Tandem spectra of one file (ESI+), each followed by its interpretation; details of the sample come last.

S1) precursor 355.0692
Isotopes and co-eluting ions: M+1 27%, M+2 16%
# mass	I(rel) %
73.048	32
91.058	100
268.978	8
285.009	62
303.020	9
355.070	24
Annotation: Reads as siloxane background ion. Retention 2.1 min.

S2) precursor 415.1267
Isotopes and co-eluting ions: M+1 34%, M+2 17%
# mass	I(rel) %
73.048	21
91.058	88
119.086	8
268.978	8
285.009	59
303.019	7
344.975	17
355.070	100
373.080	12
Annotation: Reads as siloxane background ion. Retention 2.1 min.

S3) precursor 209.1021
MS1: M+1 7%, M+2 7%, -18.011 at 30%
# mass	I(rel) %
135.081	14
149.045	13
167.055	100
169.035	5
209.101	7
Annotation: Precursor loses C3H6 to 167.055. Ion formula probably C8H17O6+. Retention 2.1 min.
Ranked candidates for C8H16O6 [M+H]+: 0.19 propan-2-yl (2S,3R,4R)-2,3,4,5-tetrahydroxypentanoate, CC(C)OC(=O)C(O)C(O)C(O)CO | 0.81 not listed

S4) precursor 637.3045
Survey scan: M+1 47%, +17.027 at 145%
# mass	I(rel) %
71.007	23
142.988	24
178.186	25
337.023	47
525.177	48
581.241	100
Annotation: Ion formula probably C23H46N6NaO13+. A better scan would help confirm this. Retention 2.1 min.

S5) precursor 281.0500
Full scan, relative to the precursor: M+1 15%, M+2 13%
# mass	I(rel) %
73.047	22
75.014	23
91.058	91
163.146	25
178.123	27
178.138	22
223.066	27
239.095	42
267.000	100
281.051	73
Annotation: Reads as siloxane background ion. Retention 2.1 min.

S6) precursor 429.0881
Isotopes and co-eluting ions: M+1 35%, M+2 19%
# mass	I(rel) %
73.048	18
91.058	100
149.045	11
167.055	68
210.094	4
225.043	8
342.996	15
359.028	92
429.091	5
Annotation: Reads as siloxane background ion. Retention 2.1 min.

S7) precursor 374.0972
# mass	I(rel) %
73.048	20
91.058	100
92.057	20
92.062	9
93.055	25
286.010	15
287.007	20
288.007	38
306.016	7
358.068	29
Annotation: Candidate ion formulas, none certain: C15H18F2N3O4S+ 0.55. The first would be C15H17F2N3O4S as [M+H]+. If C15H18F2N3O4S+: fragments: 358.068 C14H14F2N3O4S+, 286.010 C10H6F2N3O3S+, 93.055 C3H9O3+, 91.058 C4H11S+. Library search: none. Retention 2.1 min.

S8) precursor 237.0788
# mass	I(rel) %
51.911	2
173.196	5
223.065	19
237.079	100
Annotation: Ion formula probably C12H14ClN2O+. Retention 2.1 min.

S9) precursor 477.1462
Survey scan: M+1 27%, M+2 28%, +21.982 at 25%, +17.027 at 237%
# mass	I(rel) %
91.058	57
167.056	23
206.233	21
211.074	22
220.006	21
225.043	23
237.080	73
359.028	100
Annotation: Reads as siloxane background ion. Retention 2.1 min.

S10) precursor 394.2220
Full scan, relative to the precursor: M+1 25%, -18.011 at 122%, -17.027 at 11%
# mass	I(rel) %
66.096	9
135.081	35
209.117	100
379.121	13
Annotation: [M+NH4]+ of C21H28O6, probably Bisphenol A bis(2,3-dihydroxypropyl) ether, CC(C)(c1ccc(OCC(O)CO)cc1)c1ccc(OCC(O)CO)cc1. Class: Benzene and substituted derivatives. Retention 2.1 min.
Ranked candidates for C21H28O6 [M+NH4]+: 0.89 Bisphenol A bis(2,3-dihydroxypropyl) ether, CC(C)(c1ccc(OCC(O)CO)cc1)c1ccc(OCC(O)CO)cc1 | 0.11 not listed

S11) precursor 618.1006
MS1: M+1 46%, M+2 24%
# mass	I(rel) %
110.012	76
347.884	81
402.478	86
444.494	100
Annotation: Reads as inorganic or metal-containing ion. A better scan would help confirm this. Retention 2.1 min.

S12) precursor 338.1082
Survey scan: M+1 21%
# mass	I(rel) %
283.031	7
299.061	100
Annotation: Reads as siloxane background ion. A better scan would help confirm this. Retention 2.1 min.

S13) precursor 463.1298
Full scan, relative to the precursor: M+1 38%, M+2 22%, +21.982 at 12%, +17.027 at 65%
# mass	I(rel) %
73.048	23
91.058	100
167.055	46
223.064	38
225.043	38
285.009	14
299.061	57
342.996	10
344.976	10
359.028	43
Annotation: Fragment formulas: 167.055 C6H12FO2S+, 91.058 C4H11S+. Ion formula probably C23H22F3N2O3S+. Class: Organooxygen compounds. Retention 2.1 min.

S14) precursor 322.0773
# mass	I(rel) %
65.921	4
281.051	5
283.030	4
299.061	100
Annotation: Reads as siloxane background ion. Retention 2.1 min.

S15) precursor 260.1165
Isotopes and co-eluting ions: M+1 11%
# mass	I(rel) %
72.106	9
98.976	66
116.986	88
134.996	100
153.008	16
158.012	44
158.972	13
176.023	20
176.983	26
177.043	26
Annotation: Reads as calcium adduct ion (CaC10H22NO4+). Retention 2.1 min.

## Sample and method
Organism: Homo sapiens
Instrument: Thermo Scientific Q Exactive Orbitrap
Run details: material: cerebrospinal fluid; time: 12 months after transplantation; treatment: intracerebroventricular transplantation of allogeneic neural stem cells; method: lipidomics positive mode; clinical group: secondary progressive multiple sclerosis; time group: FU12
Dataset: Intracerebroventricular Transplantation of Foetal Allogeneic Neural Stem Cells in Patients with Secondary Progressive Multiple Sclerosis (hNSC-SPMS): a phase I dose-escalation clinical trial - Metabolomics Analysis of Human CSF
